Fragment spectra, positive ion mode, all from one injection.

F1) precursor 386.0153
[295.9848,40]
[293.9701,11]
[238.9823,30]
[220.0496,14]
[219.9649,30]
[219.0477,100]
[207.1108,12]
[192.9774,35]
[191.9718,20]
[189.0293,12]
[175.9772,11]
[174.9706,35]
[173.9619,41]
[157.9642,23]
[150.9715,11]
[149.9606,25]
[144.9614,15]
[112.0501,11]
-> Reads as inorganic or metal-containing ion. (p = 0.65). RT 1.5 min.

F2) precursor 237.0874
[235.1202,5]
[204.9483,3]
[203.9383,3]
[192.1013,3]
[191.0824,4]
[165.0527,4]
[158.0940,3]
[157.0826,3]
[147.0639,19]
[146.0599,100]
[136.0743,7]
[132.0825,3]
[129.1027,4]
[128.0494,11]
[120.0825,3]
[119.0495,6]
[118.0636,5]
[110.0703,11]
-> Tentative composition C11H13N2O4+. This scan alone may not settle the call. (p = 0.84). RT 1.9 min.
Chance of each structure for C11H12N2O4 [M+H]+: 15% Formylkynurenine, NC(CC(=O)c1ccccc1NC=O)C(=O)O; 3% 3-(3-hydroxy-2-oxo-2,3-dihydro-1H-indol-3-yl)-alanine, NC(CC1(O)C(=O)Nc2ccccc21)C(=O)O; 82% not listed
Peak assignments: 146.0599: C9H8NO+ (loss of C2H5NO3); 136.0743: C8H10NO+ (loss of C3H3NO3); 128.0494: C9H6N+ (loss of C2H7NO4); 119.0495: C8H7O+ (loss of C3H6N2O3); 118.0636: C8H8N+ (loss of C3H5NO4)

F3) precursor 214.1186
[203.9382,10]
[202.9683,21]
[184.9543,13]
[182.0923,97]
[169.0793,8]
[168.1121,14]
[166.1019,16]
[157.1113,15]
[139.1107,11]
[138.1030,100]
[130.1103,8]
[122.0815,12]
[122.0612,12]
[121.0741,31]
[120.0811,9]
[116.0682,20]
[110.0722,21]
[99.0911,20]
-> The ion is C9H16N3O3+. RT 2.3 min.

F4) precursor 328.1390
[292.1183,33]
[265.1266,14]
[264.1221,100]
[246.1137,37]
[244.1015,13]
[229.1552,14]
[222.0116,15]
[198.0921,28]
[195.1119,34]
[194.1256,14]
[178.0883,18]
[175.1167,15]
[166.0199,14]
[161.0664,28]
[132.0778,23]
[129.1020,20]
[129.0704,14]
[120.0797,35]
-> Tentative composition C15H22NO7+. RT 3.1 min.

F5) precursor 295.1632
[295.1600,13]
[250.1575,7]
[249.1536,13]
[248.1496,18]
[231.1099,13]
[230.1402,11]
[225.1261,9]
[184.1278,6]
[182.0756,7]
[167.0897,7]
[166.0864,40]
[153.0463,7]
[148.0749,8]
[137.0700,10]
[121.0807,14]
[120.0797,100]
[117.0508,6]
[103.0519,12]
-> Tentative composition C13H24N2NaO4+. Another ion of the same compound would help confirm this. (p = 0.63). RT 5.6 min.
Peak assignments: 295.1600: precursor; 166.0864: C9H12NO2+ (loss of C4H12NNaO2); 148.0749: C9H10NO+ (loss of C4H14NNaO3); 137.0700: C7H9N2O+ (loss of C6H15NaO3); 120.0797: C8H10N+ (loss of C5H14NNaO4)

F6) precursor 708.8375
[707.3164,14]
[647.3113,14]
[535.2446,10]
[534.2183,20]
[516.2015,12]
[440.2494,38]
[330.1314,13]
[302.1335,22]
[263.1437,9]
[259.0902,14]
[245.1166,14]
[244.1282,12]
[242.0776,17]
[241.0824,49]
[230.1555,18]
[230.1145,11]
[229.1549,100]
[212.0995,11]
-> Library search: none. Formula: undetermined. RT 6.3 min.

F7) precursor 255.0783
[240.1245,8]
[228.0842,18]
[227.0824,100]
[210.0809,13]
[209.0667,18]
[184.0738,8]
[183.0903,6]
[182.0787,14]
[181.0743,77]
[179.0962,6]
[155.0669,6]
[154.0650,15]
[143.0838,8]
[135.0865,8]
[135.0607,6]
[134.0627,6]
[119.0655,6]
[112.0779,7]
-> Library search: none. Formula: undetermined. Losses from the precursor: CO to 227.0824. Fragments with one fitting formula: 154.0650 C11H8N+. RT 7.0 min.

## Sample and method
Species: Cutibacterium acnes
Mass spectrometer: maXis
Extract: methanol-water (4:1)
Material: culture supernatant
Time: day 6
Strain: KPA171202
Treatment: monoculture
Medium: BHI broth, anaerobic
Title: C.acnes and S.aureus BHI coculture
